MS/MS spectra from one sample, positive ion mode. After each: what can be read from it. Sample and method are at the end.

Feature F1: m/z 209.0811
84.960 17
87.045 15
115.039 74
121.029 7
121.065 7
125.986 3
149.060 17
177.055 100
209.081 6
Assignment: Likely formula C11H12O4 ([M+H]+, ion C11H13O4+). Estimated probability 0.89. Observed at 231 s.
Annotated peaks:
- m/z 87.045 C4H7O2+
- m/z 115.039 C5H7O3+ loss of C6H6O
- m/z 121.029 C7H5O2+ loss of C4H8O2
- m/z 121.065 C8H9O+ loss of C3H4O3
- m/z 149.060 C9H9O2+ loss of C2H4O2
- m/z 177.055 C10H9O3+ loss of CH4O
- m/z 209.081 C11H13O4+ precursor

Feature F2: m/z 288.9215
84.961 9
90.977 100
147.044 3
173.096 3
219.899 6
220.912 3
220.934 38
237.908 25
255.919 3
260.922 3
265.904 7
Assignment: Reads as inorganic or metal-containing ion. Estimated probability 0.80. Observed at 235 s.

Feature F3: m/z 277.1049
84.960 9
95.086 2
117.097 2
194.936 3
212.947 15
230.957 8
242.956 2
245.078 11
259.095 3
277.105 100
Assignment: Likely formula C13H18O5 ([M+Na]+, ion C13H18NaO5+). Observed at 239 s.

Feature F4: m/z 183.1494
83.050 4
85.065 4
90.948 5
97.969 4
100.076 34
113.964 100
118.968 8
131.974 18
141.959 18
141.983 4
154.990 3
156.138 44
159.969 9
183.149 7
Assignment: The ion is C10H19N2O+. This scan alone may not settle the call. Some main peaks are unassigned, so the spectrum may be mixed. Observed at 242 s.

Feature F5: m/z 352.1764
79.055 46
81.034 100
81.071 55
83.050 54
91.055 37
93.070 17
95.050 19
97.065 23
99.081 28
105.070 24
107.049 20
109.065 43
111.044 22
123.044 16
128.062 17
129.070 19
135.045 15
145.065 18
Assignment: Likely formula C18H22O6 ([M+NH4]+, ion C18H26NO6+). Estimated probability 0.76. Observed at 242 s.
Annotated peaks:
- m/z 79.055 C6H7+
- m/z 81.034 C5H5O+
- m/z 81.071 C6H9+
- m/z 83.050 C5H7O+
- m/z 91.055 C7H7+
- m/z 93.070 C7H9+
- m/z 95.050 C6H7O+
- m/z 97.065 C6H9O+
- m/z 99.081 C6H11O+
- m/z 105.070 C8H9+
- m/z 107.049 C7H7O+
- m/z 109.065 C7H9O+
- m/z 111.044 C6H7O2+
- m/z 123.044 C7H7O2+
- m/z 128.062 C10H8+•
- m/z 129.070 C10H9+
- m/z 135.045 C8H7O2+
- m/z 145.065 C10H9O+

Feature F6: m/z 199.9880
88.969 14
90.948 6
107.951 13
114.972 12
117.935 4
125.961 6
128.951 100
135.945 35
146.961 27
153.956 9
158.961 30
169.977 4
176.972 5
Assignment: Reads as inorganic or metal-containing ion. Estimated probability 0.80. Observed at 247 s.

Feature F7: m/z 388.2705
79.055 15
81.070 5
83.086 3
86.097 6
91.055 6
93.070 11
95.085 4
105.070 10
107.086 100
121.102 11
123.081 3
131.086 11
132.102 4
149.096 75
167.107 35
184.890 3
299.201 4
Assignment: Likely formula C20H34O6 ([M+NH4]+, ion C20H38NO6+). Estimated probability 0.78. Observed at 248 s.
Annotated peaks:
- m/z 79.055 C6H7+
- m/z 81.070 C6H9+
- m/z 91.055 C7H7+
- m/z 93.070 C7H9+
- m/z 105.070 C8H9+
- m/z 107.086 C8H11+
- m/z 121.102 C9H13+
- m/z 131.086 C10H11+
- m/z 149.096 C10H13O+
- m/z 167.107 C10H15O2+
- m/z 299.201 C20H27O2+ loss of H11NO4

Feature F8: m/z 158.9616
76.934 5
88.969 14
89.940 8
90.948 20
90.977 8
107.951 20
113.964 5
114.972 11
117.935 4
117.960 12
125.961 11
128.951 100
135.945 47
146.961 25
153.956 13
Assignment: Reads as inorganic or metal-containing ion. Estimated probability 0.80. Observed at 250 s.

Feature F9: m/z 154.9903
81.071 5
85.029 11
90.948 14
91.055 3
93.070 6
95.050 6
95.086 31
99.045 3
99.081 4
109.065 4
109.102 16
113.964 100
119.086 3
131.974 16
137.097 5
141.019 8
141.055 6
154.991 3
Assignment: Likely iron adduct ion: FeC4H7N2O+. Estimated probability 0.92. Observed at 256 s.

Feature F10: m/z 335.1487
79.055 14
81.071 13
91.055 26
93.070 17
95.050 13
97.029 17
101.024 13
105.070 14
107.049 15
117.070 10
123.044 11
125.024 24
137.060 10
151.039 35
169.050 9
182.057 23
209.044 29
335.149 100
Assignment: Likely formula C18H22O6 ([M+H]+, ion C18H23O6+). Estimated probability 0.73. Observed at 258 s.
Annotated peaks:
- m/z 79.055 C6H7+
- m/z 81.071 C6H9+
- m/z 91.055 C7H7+
- m/z 93.070 C7H9+
- m/z 95.050 C6H7O+
- m/z 97.029 C5H5O2+
- m/z 101.024 C4H5O3+
- m/z 105.070 C8H9+
- m/z 107.049 C7H7O+
- m/z 117.070 C9H9+
- m/z 123.044 C7H7O2+
- m/z 125.024 C6H5O3+
- m/z 137.060 C8H9O2+
- m/z 151.039 C8H7O3+
- m/z 169.050 C8H9O4+
- m/z 182.057 C9H10O4+•
- m/z 209.044 C10H9O5+
- m/z 335.149 C18H23O6+ precursor

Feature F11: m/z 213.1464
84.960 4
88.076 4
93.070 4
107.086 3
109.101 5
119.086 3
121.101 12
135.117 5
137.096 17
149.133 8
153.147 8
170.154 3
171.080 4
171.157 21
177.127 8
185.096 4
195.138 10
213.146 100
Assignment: No annotation. Observed at 260 s.

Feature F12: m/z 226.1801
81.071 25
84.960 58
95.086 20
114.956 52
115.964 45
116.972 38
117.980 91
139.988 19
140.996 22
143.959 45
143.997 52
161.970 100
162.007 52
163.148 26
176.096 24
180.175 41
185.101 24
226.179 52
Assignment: Losses from the precursor: CH2O2 to 180.175. Fragments with one fitting formula: 163.148 C12H19+, 95.086 C7H11+, 81.071 C6H9+. Observed at 261 s.

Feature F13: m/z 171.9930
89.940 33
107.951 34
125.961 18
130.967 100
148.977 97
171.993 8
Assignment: Reads as inorganic or metal-containing ion. Estimated probability 0.80. Observed at 265 s.

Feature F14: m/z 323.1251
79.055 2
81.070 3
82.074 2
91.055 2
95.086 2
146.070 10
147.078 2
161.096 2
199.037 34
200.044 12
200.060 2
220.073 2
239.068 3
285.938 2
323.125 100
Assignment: Likely formula C18H20O4 ([M+Na]+, ion C18H20NaO4+). Estimated probability 0.82. Observed at 272 s.
Annotated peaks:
- m/z 79.055 C6H7+
- m/z 81.070 C6H9+
- m/z 91.055 C7H7+
- m/z 95.086 C7H11+
- m/z 147.078 C8H12NaO+
- m/z 161.096 C11H13O+
- m/z 199.037 C10H8NaO3+
- m/z 200.044 C10H9NaO3+•
- m/z 239.068 C13H12NaO3+ loss of C5H8O
- m/z 323.125 C18H20NaO4+ precursor

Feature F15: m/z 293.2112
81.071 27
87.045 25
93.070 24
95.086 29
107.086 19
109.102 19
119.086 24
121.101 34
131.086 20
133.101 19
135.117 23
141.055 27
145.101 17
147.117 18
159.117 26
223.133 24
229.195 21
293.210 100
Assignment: A weak lead: FA 18:4;O, C18H28O3, [M+H]+. Estimated probability 0.61. Observed at 273 s.
Annotated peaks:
- m/z 81.071 C6H9+
- m/z 87.045 C4H7O2+
- m/z 93.070 C7H9+
- m/z 95.086 C7H11+
- m/z 107.086 C8H11+
- m/z 109.102 C8H13+
- m/z 119.086 C9H11+
- m/z 121.101 C9H13+
- m/z 131.086 C10H11+
- m/z 133.101 C10H13+
- m/z 135.117 C10H15+
- m/z 141.055 C7H9O3+
- m/z 145.101 C11H13+
- m/z 147.117 C11H15+
- m/z 159.117 C12H15+
- m/z 223.133 C13H19O3+ loss of C5H10
- m/z 229.195 C17H25+ loss of CH2O2 + H2O
- m/z 293.210 C18H29O3+ precursor

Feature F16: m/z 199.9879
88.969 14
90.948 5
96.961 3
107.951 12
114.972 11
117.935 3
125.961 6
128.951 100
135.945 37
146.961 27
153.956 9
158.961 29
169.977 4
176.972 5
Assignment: Reads as inorganic or metal-containing ion. Estimated probability 0.80. Observed at 273 s.

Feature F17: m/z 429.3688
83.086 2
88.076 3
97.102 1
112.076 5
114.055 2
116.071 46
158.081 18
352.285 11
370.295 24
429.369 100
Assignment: Best ion formula, uncertain: C24H49N2O4+. Likely class: Carboxylic acids and derivatives. Estimated probability 0.69. Observed at 278 s.
Annotated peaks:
- m/z 83.086 C6H11+
- m/z 88.076 C4H10NO+
- m/z 112.076 C6H10NO+
- m/z 116.071 C5H10NO2+
- m/z 158.081 C7H12NO3+
- m/z 352.285 C21H38NO3+ loss of C3H11NO
- m/z 370.295 C21H40NO4+ loss of C3H9N
- m/z 429.369 C24H49N2O4+ precursor

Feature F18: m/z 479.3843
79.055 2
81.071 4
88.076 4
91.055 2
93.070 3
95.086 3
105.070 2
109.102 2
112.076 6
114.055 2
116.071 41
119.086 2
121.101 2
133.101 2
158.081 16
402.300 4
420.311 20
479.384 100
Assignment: Best ion formula, uncertain: C28H51N2O4+. Estimated probability 0.88. Observed at 282 s.
Annotated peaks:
- m/z 79.055 C6H7+
- m/z 81.071 C6H9+
- m/z 88.076 C4H10NO+
- m/z 91.055 C7H7+
- m/z 93.070 C7H9+
- m/z 95.086 C7H11+
- m/z 105.070 C8H9+
- m/z 109.102 C8H13+
- m/z 112.076 C6H10NO+
- m/z 114.055 C5H8NO2+
- m/z 116.071 C5H10NO2+
- m/z 119.086 C9H11+
- m/z 121.101 C9H13+
- m/z 133.101 C10H13+
- m/z 158.081 C7H12NO3+
- m/z 402.300 C25H40NO3+ loss of C3H11NO
- m/z 420.311 C25H42NO4+ loss of C3H9N
- m/z 479.384 C28H51N2O4+ precursor

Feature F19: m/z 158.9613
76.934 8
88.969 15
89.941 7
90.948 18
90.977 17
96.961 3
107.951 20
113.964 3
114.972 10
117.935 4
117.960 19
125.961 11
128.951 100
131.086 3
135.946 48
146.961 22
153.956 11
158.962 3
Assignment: Reads as inorganic or metal-containing ion. Estimated probability 0.80. Observed at 283 s.

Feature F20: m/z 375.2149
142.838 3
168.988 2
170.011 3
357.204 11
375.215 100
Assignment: Likely formula C20H32O5 ([M+Na]+, ion C20H32NaO5+). Estimated probability 0.77. Observed at 285 s.
Annotated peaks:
- m/z 357.204 C20H30NaO4+ loss of H2O
- m/z 375.215 C20H32NaO5+ precursor
Structure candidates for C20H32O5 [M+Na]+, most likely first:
- Prostaglandin E2, CCCCCC(O)C=CC1C(O)CC(=O)C1CC=CCCCC(=O)O (41%)
- PGI2, CCCCCC(O)C=CC1C(O)CC2OC(=CCCCC(=O)O)CC21 (15%)
- PGD2 (LMFA03010004), CCCCCC(O)C=CC1C(=O)CC(O)C1CC=CCCCC(=O)O (7%)
- Prostaglandin H2, CCCCCC(O)C=CC1C2CC(OO2)C1CC=CCCCC(=O)O (4%)
- none of these (33%)

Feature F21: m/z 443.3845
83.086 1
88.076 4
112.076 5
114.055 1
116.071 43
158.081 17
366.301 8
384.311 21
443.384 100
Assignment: Losses from the precursor: C3H9N to 384.311. Formula candidates: C25H51N2O4+ (93% of fragment height). Top candidate: [M+H]+ of C25H50N2O4. If C25H51N2O4+: fragments: 384.311 C22H42NO4+, 366.301 C22H40NO3+, 158.081 C7H12NO3+, 116.071 C5H10NO2+, 112.076 C6H10NO+, 88.076 C4H10NO+. Observed at 289 s.

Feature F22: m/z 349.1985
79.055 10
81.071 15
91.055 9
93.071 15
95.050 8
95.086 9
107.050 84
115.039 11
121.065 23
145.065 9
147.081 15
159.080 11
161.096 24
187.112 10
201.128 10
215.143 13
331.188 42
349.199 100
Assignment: Likely formula C18H30O5 ([M+Na]+, ion C18H30NaO5+). This ion alone may not settle the call. Estimated probability 0.76. Observed at 290 s.
Annotated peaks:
- m/z 79.055 C6H7+
- m/z 81.071 C6H9+
- m/z 91.055 C7H7+
- m/z 93.071 C7H9+
- m/z 95.050 C6H7O+
- m/z 95.086 C7H11+
- m/z 107.050 C7H7O+
- m/z 115.039 C5H7O3+
- m/z 121.065 C8H9O+
- m/z 145.065 C10H9O+
- m/z 147.081 C10H11O+
- m/z 159.080 C11H11O+
- m/z 161.096 C11H13O+
- m/z 187.112 C13H15O+
- m/z 215.143 C15H19O+
- m/z 331.188 C18H28NaO4+ loss of H2O
- m/z 349.199 C18H30NaO5+ precursor

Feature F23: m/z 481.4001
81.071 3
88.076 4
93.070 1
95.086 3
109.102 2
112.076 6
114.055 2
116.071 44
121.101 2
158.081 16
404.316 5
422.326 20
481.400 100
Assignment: Best ion formula, uncertain: C28H53N2O4+. Estimated probability 0.77. Observed at 291 s.
Annotated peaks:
- m/z 81.071 C6H9+
- m/z 88.076 C4H10NO+
- m/z 95.086 C7H11+
- m/z 109.102 C8H13+
- m/z 112.076 C6H10NO+
- m/z 114.055 C5H8NO2+
- m/z 116.071 C5H10NO2+
- m/z 158.081 C7H12NO3+
- m/z 404.316 C25H42NO3+ loss of C3H11NO
- m/z 422.326 C25H44NO4+ loss of C3H9N
- m/z 481.400 C28H53N2O4+ precursor

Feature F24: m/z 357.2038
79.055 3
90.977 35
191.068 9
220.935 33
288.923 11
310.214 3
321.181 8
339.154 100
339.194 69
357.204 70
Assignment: Best ion formula, uncertain: C20H30NaO4+. Observed at 293 s.

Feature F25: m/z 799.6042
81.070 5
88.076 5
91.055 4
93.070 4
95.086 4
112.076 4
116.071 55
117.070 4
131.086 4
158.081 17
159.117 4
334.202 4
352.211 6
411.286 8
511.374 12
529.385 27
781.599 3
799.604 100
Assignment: Fragments with one fitting formula: 159.117 C12H15+, 131.086 C10H11+, 117.070 C9H9+, 116.071 C5H10NO2+, 112.076 C6H10NO+, 95.086 C7H11+, 93.070 C7H9+, 91.055 C7H7+, 88.076 C4H10NO+, 81.070 C6H9+. Observed at 295 s.

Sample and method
Species: Stachytarpheta cayennensis
MS platform: Q Exactive
Method: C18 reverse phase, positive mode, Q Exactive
Material: plant
Latitude and longitude as deposited: 21.64 N, 158.07 W
Extract: methanol-water (4:1)
Title: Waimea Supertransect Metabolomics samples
